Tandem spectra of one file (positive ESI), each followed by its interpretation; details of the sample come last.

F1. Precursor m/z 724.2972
107.0855	100	C8H11+
151.0705	88
119.0856	81	C9H11+
271.1588	75
201.1283	73	C14H17O+
394.1223	72	C29H16NO+
123.0792	72	C8H11O+
183.1095	70
274.0762	60	C7H16NO10+
161.0989	44
125.0928	40
111.1148	40
272.0506	40
392.3318	35
135.1187	34
163.1120	33	C11H15O+
107.1058	29
352.0638	29	C15H14NO9+
111.1258	25
151.0992	25	C9H13NO+•
346.1107	20	C14H20NO9+
109.0993	19
177.0879	19
177.1018	18
123.1004	9
200.9728	9
119.1131	9
392.3670	8
ID: Ion formula probably C38H46NO13+. Confidence 0.59. Observed at 187 s.
Ranked candidates for C38H45NO13 [M+H]+: 0.15 COC1C=COC2(C)Oc3ccc4c(c3C2=O)C2(C=C(NC(=O)C(C)=CC=CC(C)C(O)C(C)C(O)C(C)C(OC(C)=O)C1C)C4=O)OCC(=O)O2; 0.08 COC1C=COC2(C)Oc3c(C)c(O)c4c(c3C2=O)C(=O)C(=CO)C(=NC(=O)C(C)=CC=CC(C)C(O)C(C)C(O)C(C)C(OC(C)=O)C1C)C4=O; 0.05 C=C1C=CC=C(C)C(=O)Nc2c(C=O)c(O)c3c4c(c(C)c(O)c3c2O)OC(C)(OC=CC(OC)C(C)C(OC(C)=O)C(C)C(O)C(C)C1O)C4=O; 0.72 not listed

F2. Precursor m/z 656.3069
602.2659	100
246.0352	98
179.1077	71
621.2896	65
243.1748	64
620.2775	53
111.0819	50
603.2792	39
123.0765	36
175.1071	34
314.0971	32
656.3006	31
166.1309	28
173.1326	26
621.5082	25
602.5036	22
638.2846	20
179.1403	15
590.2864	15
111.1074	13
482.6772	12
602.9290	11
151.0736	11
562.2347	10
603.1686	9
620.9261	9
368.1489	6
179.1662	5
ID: Ion formula probably C35H46NO11+. Observed at 182 s.

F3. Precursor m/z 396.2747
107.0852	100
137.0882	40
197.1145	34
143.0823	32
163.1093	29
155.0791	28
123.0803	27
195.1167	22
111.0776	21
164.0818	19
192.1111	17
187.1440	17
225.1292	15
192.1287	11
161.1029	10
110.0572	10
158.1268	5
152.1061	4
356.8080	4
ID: Ion formula probably C22H38NO5+. Much of the strong signal is not assigned to this ion. Observed at 179 s.

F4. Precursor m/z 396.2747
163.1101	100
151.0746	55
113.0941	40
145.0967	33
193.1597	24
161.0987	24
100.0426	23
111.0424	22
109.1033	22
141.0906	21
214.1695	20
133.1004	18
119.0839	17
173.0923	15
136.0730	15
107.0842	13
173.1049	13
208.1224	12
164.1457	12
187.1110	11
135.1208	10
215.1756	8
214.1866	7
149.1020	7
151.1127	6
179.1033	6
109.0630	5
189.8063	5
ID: Ion formula C22H38NO5+; adduct and structure open. A better scan would help confirm this. Much of the strong signal is not assigned to this ion. Observed at 179 s.

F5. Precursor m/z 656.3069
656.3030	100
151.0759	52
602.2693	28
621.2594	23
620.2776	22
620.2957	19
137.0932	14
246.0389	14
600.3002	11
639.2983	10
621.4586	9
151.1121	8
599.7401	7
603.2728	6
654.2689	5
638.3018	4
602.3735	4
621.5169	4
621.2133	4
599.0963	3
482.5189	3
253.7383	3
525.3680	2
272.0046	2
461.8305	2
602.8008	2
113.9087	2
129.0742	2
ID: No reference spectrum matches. No confident formula. Neutral losses: 3 H2O to 602.2693. Fragments with one fitting formula: 151.1121 C10H15O+. Observed at 185 s.

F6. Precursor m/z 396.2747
163.1110	100	C11H15O+
151.0744	48	C9H11O2+
123.0802	37	C8H11O+
151.1107	31	C10H15O+
211.1483	28	C16H19+
133.0990	23
161.0931	22
191.1054	22	C12H15O2+
113.0926	20
110.0578	20
135.0836	20
125.0959	19	C8H13O+
125.0590	19	C7H9O2+
208.1291	19
147.0795	18	C10H11O+
141.0868	17
181.1211	15	C11H17O2+
195.1121	15
164.1125	14
231.1722	13	C16H23O+
107.0820	13
152.0804	13
221.1513	11
360.2540	11	C22H34NO3+ (2 H2O lost)
285.1871	10
283.2051	10	C20H27O+
378.2622	10	C22H36NO4+ (H2O lost)
213.1285	10	C15H17O+
ID: Tentatively Saliniketal A, CC(=CC=CC(C)C(O)C(C)C(O)C(C)C1OC2(C)CCC(O2)C1C)C(N)=O or a related isomer (C22H37NO5, [M+H]+). Confidence 0.58. Observed at 177 s.
Ranked candidates for C22H37NO5 [M+H]+: 0.43 Saliniketal A, CC(=CC=CC(C)C(O)C(C)C(O)C(C)C1OC2(C)CCC(O2)C1C)C(N)=O; 0.57 not listed

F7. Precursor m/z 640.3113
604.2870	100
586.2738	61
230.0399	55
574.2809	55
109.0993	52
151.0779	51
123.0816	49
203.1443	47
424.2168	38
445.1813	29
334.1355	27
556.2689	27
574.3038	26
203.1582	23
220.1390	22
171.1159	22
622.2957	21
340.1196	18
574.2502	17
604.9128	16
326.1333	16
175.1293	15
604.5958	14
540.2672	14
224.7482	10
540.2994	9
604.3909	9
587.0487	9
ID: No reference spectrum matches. No confident formula. Neutral losses: H2O to 622.2957, 2 H2O to 604.2870, 3 H2O to 586.2738. Observed at 178 s.

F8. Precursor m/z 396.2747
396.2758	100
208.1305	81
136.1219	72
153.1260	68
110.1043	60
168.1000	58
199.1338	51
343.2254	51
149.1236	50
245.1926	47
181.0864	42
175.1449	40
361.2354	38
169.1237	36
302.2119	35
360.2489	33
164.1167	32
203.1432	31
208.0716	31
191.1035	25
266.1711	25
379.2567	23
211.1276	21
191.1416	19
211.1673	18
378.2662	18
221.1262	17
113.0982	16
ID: Ion formula probably C22H38NO5+. Observed at 177 s.

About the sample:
Organism or sample type: Salinispora arenicola
Instrument: 6520 Quadrupole Time-of-Flight LC/MS
Medium: A1 medium
Extract: ethyl acetate
Strain: CNH_643
Setting: isolation site: Sea of Cortez
Time: day 12
Dataset: Salinispora chemotyping project
Accession: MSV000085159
